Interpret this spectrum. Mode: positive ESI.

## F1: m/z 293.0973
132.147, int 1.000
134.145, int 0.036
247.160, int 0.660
Tentative composition C10H17N2O8+. This ion alone may not settle the call. Some main peaks are unassigned, so the spectrum may be mixed. Eluted at 231 s.

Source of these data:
Species: Homo sapiens
Mass spectrometer: LTQ Orbitrap Velos (Thermo Scientific)
Preparation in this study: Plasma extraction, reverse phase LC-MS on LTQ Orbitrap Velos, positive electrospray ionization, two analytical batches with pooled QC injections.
Sample: material: maternal plasma
Study: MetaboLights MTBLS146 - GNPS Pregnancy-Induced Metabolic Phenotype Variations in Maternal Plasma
Keywords: Homo sapiens
